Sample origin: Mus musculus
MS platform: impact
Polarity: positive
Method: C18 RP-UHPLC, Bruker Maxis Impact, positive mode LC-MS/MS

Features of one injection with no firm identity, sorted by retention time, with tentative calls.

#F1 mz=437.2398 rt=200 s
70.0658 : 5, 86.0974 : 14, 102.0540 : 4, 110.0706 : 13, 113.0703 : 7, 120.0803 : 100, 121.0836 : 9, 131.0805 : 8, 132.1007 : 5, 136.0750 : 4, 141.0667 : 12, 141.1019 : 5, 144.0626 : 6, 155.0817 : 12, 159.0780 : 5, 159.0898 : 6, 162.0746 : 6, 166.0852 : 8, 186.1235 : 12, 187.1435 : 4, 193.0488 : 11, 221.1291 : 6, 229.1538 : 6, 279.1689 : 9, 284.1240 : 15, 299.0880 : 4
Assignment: C21H33N4O6+; most likely C21H32N4O6 as [M+H]+. No structure assigned. Likely class: Polypeptides. This scan alone may not settle the call.
Peak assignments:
  284.1240 C12H18N3O5+
  279.1689 C15H23N2O3+
  229.1538 C11H21N2O3+
  193.0488 C10H9O4+
  187.1435 C9H19N2O2+
  186.1235 C8H16N3O2+
  166.0852 C9H12NO2+
  155.0817 C7H11N2O2+
  141.1019 C7H13N2O+
  136.0750 C8H10NO+
  132.1007 C6H14NO2+
  131.0805 C5H11N2O2+
  113.0703 C5H9N2O+
  110.0706 C5H8N3+
  102.0540 C4H8NO2+
  70.0658 C4H8N+

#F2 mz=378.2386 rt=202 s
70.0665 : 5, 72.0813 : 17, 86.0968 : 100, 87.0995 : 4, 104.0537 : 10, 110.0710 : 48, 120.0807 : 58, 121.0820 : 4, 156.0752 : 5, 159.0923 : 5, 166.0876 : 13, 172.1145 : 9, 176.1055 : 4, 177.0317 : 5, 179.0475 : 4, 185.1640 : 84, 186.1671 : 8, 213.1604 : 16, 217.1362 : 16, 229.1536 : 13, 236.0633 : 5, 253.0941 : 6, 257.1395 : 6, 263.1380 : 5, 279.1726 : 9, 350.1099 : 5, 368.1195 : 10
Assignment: [M+H]+ of C20H31N3O4; a weak lead is Val-Ile-Phe, CCC(C)C(NC(=O)C(N)C(C)C)C(=O)NC(Cc1ccccc1)C(=O)O or something close to it. Likely class: Polypeptides.
Peak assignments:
  263.1380 C14H19N2O3+
  229.1536 C11H21N2O3+
  185.1640 C10H21N2O+
  176.1055 C11H14NO+
  156.0752 C6H10N3O2+
  110.0710 C5H8N3+
  86.0968 C5H12N+
  72.0813 C4H10N+
Ranked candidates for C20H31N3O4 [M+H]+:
  0.19 Val-Leu-Phe, CC(C)CC(NC(=O)C(N)C(C)C)C(=O)NC(Cc1ccccc1)C(=O)O
  0.08 Val-Ile-Phe, CCC(C)C(NC(=O)C(N)C(C)C)C(=O)NC(Cc1ccccc1)C(=O)O
  0.73 something else

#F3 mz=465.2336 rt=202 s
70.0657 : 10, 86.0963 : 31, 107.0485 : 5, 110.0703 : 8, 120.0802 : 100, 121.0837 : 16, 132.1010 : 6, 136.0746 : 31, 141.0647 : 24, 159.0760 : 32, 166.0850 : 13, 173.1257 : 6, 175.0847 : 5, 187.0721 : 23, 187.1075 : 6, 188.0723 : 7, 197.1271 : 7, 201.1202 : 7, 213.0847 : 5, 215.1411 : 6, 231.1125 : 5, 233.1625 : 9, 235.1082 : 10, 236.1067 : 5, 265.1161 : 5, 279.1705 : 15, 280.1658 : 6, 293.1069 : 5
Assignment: C22H33N4O7+; most likely C22H32N4O7 as [M+H]+. No structure assigned.
Peak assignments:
  293.1069 C9H17N4O7+
  279.1705 C15H23N2O3+
  265.1161 C13H17N2O4+
  236.1067 C16H14NO+
  231.1125 C13H15N2O2+
  197.1271 C10H17N2O2+
  187.1075 C8H15N2O3+
  166.0850 C9H12NO2+
  159.0760 C6H11N2O3+
  141.0647 C6H9N2O2+
  136.0746 C8H10NO+
  132.1010 C6H14NO2+
  110.0703 C5H8N3+
  107.0485 C7H7O+
  86.0963 C5H12N+
  70.0657 C4H8N+

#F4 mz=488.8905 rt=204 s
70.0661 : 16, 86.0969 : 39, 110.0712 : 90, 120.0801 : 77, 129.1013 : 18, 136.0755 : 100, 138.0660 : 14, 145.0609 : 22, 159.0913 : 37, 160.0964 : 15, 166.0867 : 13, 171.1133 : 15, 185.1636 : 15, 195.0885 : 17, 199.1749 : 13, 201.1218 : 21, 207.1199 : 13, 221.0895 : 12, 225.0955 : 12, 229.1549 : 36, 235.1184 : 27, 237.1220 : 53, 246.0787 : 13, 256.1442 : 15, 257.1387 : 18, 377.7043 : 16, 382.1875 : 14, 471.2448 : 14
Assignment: Small ions: 159.0913 C10H11N2+, 136.0755 C8H10NO+. Possible markers: 159.0913 (tryptophan immonium), 136.0755 (tyrosine immonium). Formula: undetermined. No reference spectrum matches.

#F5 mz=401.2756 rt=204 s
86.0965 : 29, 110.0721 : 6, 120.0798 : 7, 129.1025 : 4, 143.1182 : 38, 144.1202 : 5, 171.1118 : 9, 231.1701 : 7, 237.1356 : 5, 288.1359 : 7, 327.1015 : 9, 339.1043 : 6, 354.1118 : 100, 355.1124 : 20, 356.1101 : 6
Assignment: Composition C19H37N4O5+; not identified further. This scan alone may not settle the call. Much of the strong signal is not assigned to this ion.

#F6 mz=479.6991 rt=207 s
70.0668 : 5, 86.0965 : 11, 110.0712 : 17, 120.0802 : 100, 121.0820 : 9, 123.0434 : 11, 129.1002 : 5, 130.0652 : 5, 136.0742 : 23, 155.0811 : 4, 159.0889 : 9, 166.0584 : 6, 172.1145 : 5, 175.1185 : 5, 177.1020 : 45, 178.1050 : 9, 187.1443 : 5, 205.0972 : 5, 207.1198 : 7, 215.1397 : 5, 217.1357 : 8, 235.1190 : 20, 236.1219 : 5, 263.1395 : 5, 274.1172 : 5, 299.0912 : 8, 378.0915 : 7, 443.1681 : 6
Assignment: Small ions: 130.0652 C9H8N+, 86.0965 C5H12N+. Formula: undetermined. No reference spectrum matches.

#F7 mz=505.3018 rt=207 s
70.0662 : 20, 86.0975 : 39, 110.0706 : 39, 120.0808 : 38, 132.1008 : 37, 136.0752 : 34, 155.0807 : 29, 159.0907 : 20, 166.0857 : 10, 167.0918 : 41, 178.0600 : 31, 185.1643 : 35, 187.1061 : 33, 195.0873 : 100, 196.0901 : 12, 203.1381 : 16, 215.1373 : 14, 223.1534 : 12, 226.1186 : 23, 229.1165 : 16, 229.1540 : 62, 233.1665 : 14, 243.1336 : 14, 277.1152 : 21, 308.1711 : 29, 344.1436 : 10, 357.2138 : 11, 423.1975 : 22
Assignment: C26H41N4O6+; most likely C26H40N4O6 as [M+H]+. No structure assigned.
Peak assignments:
  357.2138 C18H31NO6+•
  308.1711 C16H24N2O4+•
  243.1336 C11H19N2O4+
  229.1540 C11H21N2O3+
  229.1165 C10H17N2O4+
  226.1186 C10H16N3O3+
  223.1534 C10H23O5+
  215.1373 C10H19N2O3+
  203.1381 C9H19N2O3+
  195.0873 C8H11N4O2+
  187.1061 C8H15N2O3+
  185.1643 C10H21N2O+
  178.0600 C8H8N3O2+
  166.0857 C9H12NO2+
  159.0907 C10H11N2+
  155.0807 C7H11N2O2+
  136.0752 C8H10NO+
  132.1008 C6H14NO2+
  110.0706 C5H8N3+

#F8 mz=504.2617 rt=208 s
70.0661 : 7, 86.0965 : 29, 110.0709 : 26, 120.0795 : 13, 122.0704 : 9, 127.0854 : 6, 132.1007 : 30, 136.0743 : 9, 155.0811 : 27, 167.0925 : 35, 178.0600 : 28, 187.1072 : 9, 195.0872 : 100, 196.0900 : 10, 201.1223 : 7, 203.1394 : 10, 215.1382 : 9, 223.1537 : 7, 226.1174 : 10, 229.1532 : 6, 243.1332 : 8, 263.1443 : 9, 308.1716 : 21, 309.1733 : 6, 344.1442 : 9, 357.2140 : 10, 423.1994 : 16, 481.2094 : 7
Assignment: Small ions: 155.0811 C7H11N2O2+, 122.0704 C6H8N3+, 110.0709 C5H8N3+, 86.0965 C5H12N+. Possible markers: 110.0709 (histidine immonium), 86.0965 (leucine or isoleucine immonium). Formula: undetermined. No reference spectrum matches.

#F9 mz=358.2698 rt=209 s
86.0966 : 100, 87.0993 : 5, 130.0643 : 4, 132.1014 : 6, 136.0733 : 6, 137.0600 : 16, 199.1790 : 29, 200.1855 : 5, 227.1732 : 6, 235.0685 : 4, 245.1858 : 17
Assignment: C18H36N3O4+; most likely C18H35N3O4 as [M+H]+. No structure assigned.
Peak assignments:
  245.1858 C12H25N2O3+
  199.1790 C11H23N2O+
  137.0600 C8H9O2+
  132.1014 C6H14NO2+
  130.0643 C9H8N+
  86.0966 C5H12N+
Ranked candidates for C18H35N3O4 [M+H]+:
  0.15 Leu-leu-leu, CC(C)CC(N)C(=O)NC(CC(C)C)C(=O)NC(CC(C)C)C(=O)O
  0.04 Ile-Ile-Ile, CCC(C)C(N)C(=O)NC(C(=O)NC(C(=O)O)C(C)CC)C(C)CC
  0.81 something else

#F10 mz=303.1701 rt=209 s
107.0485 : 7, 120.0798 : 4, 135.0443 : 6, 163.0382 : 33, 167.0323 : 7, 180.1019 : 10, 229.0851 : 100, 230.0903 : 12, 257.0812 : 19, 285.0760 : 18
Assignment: Composition C17H23N2O3+; not identified further. This scan alone may not settle the call.
Peak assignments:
  229.0851 C14H13O3+
  180.1019 C10H14NO2+
  163.0382 C9H7O3+
  135.0443 C8H7O2+
  107.0485 C7H7O+

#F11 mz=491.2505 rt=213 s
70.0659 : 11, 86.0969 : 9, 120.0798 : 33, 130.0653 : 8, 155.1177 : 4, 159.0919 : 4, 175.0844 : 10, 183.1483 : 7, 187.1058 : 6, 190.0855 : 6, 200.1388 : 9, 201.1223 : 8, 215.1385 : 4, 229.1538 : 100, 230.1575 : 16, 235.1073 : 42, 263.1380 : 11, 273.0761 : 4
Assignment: C24H35N4O7+; most likely C24H34N4O7 as [M+H]+. No structure assigned.
Peak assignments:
  263.1380 C14H19N2O3+
  235.1073 C12H15N2O3+
  229.1538 C11H21N2O3+
  215.1385 C10H19N2O3+
  201.1223 C9H17N2O3+
  200.1388 C9H18N3O2+
  190.0855 C11H12NO2+
  183.1483 C10H19N2O+
  159.0919 C10H11N2+
  155.1177 C8H15N2O+
  130.0653 C9H8N+
  86.0969 C5H12N+
  70.0659 C4H8N+
Ranked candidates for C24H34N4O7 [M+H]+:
  0.15 CCC(C)C(NC(=O)C1CCCN1C(=O)C(Cc1ccccc1)NC(=O)C(N)CC(=O)O)C(=O)O (in silico)
  0.06 CC(C)CC(NC(=O)C1CCCN1C(=O)C(Cc1ccccc1)NC(=O)C(N)CC(=O)O)C(=O)O (in silico)
  0.79 something else

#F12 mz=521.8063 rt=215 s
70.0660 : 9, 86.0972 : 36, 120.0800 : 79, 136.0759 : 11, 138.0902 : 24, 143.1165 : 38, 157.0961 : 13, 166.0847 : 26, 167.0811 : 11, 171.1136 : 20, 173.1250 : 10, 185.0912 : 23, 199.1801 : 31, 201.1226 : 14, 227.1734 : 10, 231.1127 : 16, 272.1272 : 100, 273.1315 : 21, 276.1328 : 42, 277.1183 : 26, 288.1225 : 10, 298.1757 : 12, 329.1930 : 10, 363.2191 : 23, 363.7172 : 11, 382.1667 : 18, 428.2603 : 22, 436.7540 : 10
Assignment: Small ions: 167.0811 C8H11N2O2+, 136.0759 C8H10NO+. Formula: undetermined. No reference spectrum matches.

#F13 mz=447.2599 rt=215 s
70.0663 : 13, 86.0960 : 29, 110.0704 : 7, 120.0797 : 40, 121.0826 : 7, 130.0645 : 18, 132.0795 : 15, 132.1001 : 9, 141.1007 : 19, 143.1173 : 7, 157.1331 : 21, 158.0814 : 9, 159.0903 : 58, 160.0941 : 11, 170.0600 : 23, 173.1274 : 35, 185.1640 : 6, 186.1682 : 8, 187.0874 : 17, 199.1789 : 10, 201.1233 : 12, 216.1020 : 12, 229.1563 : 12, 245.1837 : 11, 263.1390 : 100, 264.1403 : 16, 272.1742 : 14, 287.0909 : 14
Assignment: C23H35N4O5+; most likely C23H34N4O5 as [M+H]+. No structure assigned.
Peak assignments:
  287.0909 C16H15O5+
  272.1742 C16H22N3O+
  263.1390 C14H19N2O3+
  229.1563 C14H19N3+•
  216.1020 C13H14NO2+
  201.1233 C9H17N2O3+
  199.1789 C11H23N2O+
  185.1640 C10H21N2O+
  173.1274 C8H17N2O2+
  170.0600 C11H8NO+
  159.0903 C10H11N2+
  158.0814 C7H12NO3+
  157.1331 C8H17N2O+
  143.1173 C7H15N2O+
  132.0795 C9H10N+
  130.0645 C9H8N+
  110.0704 C5H8N3+
  86.0960 C5H12N+

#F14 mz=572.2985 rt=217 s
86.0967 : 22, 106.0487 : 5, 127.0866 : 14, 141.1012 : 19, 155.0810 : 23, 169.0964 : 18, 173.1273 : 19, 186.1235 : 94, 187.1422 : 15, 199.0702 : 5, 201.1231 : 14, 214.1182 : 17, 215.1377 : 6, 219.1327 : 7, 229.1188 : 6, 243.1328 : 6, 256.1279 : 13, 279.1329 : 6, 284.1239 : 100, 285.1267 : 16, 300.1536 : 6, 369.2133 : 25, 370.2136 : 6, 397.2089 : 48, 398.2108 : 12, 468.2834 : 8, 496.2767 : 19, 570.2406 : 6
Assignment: Small ions: 169.0964 C8H13N2O2+, 155.0810 C7H11N2O2+, 127.0866 C6H11N2O+, 86.0967 C5H12N+. Possible markers: 86.0967 (leucine or isoleucine immonium). Formula: undetermined. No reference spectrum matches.

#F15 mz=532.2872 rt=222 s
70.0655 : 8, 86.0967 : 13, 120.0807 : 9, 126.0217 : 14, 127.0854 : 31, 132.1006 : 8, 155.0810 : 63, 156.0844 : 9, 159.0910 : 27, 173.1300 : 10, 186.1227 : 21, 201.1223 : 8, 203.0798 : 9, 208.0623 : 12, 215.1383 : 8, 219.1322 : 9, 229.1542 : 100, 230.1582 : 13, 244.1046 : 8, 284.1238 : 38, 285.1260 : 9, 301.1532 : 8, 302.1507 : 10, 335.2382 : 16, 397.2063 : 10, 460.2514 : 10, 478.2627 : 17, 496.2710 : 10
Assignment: Small ions: 159.0910 C10H11N2+, 155.0810 C7H11N2O2+, 86.0967 C5H12N+, 70.0655 C4H8N+. Possible markers: 159.0910 (tryptophan immonium). Formula: undetermined. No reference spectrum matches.

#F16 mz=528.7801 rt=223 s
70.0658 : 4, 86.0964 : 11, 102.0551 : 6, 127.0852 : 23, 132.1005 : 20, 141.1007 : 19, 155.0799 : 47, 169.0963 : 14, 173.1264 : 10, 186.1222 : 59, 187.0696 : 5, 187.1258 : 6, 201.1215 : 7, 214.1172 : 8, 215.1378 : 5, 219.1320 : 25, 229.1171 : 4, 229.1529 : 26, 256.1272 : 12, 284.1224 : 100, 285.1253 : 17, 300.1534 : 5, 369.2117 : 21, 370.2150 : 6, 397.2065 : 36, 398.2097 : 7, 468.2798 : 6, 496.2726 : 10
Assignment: Small ions: 102.0551 C4H8NO2+, 86.0964 C5H12N+. Formula: undetermined. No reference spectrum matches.

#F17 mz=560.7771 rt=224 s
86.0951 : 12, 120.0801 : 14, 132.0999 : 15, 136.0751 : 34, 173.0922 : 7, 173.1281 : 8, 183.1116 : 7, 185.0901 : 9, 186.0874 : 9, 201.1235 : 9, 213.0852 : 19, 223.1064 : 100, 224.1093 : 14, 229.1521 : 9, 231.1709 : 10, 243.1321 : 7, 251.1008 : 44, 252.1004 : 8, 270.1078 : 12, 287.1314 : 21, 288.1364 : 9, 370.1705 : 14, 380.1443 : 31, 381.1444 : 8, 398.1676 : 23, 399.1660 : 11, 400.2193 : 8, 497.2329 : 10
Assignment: Small ions: 173.1281 C8H17N2O2+, 136.0751 C8H10NO+. Possible markers: 136.0751 (tyrosine immonium). Formula: undetermined. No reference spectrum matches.

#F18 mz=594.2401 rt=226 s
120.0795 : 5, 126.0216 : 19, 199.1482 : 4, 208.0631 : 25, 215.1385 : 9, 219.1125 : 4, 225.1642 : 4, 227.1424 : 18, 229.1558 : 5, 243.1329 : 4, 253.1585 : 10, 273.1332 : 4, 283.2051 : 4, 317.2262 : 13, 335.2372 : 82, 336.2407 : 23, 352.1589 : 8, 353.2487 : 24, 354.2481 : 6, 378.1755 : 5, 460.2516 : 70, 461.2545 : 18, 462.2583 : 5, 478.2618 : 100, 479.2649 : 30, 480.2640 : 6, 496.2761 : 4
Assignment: C26H44NO10S2+; most likely C26H43NO10S2 as [M+H]+. No structure assigned. Likely class: Steroids and steroid derivatives.
Peak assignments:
  354.2481 C16H36NO7+
  353.2487 C21H37O2S+
  335.2372 C24H31O+
  317.2262 C24H29+
  283.2051 C20H27O+
  253.1585 C18H21O+
  227.1424 C16H19O+
  208.0631 C7H14NO4S+
  199.1482 C15H19+
  126.0216 C2H8NO3S+
Ranked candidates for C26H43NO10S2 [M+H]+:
  0.04 CC(CCC(=O)NCCS(=O)(=O)O)C1CCC2C3C(=O)CC4CC(OS(=O)(=O)O)CCC4(C)C3CC(O)C12C (in silico)
  0.03 CC(CCC(=O)NCCS(=O)(=O)O)C1CCC2C3C(OS(=O)(=O)O)CC4CC(=O)CCC4(C)C3CC(O)C12C (in silico)
  0.03 CC(CCC(=O)NCCS(=O)(=O)O)C1CCC2C3C(O)CC4CC(=O)CCC4(C)C3CC(OS(=O)(=O)O)C12C (in silico)
  0.90 something else

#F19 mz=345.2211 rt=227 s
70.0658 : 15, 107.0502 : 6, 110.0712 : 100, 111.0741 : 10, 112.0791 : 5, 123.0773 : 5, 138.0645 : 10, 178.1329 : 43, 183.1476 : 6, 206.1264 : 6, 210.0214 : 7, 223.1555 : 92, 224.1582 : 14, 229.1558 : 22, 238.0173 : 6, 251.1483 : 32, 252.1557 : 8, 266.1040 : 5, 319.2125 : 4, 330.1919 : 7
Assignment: Reads as magnesium adduct ion (MgC13H34N2O5Na+).
